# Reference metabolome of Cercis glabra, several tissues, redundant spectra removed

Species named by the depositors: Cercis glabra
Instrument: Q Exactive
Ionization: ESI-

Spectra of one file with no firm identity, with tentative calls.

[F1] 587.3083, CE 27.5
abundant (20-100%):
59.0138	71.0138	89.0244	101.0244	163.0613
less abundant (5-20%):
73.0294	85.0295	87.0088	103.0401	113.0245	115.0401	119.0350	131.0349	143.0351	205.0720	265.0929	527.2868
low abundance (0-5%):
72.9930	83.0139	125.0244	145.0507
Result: Likely formula C27H44O10 ([M+CH3COO]-, ion C29H47O12-). Estimated probability 0.82.
Peak assignments: 59.0138 = C2H3O2-; 71.0138 = C3H3O2-; 73.0294 = C3H5O2-; 83.0139 = C4H3O2-; 85.0295 = C4H5O2-; 87.0088 = C3H3O3-; 89.0244 = C3H5O3-; 101.0244 = C4H5O3-; 103.0401 = C4H7O3-; 113.0245 = C5H5O3-; 115.0401 = C5H7O3-; 119.0350 = C4H7O4-; 131.0349 = C5H7O4-; 143.0351 = C6H7O4-; 145.0507 = C6H9O4-; 163.0613 = C6H11O5-; 205.0720 = C8H13O6-; 265.0929 = C10H17O8-; 527.2868 = C27H43O10- (loss of C2H4O2)

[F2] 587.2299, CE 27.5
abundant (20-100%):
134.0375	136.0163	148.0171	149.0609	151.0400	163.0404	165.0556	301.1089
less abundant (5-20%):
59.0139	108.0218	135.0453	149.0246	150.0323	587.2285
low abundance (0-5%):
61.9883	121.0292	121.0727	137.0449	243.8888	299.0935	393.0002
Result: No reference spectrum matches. Formula candidates: C34H35O9-, score 0.30. Low-mass fragments fit 59.0139 C2H3O2-.

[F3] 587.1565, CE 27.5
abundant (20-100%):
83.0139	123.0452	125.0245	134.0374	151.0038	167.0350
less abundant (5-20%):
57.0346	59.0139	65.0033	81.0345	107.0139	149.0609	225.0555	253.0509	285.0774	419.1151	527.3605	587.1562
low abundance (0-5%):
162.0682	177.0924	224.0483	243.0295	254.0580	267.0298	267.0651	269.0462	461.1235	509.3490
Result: Likely formula C32H28O11 ([M-H]-, ion C32H27O11-). Estimated probability 0.81.
Peak assignments: 57.0346 = C3H5O-; 59.0139 = C2H3O2-; 65.0033 = C4HO-; 81.0345 = C5H5O-; 83.0139 = C4H3O2-; 123.0452 = C7H7O2-; 125.0245 = C6H5O3-; 134.0374 = C8H6O2-•; 149.0609 = C9H9O2-; 167.0350 = C8H7O4-; 177.0924 = C11H13O2-; 225.0555 = C14H9O3-; 253.0509 = C15H9O4-; 269.0462 = C15H9O5-; 285.0774 = C16H13O5-; 419.1151 = C24H19O7-; 587.1562 = C32H27O11- precursor
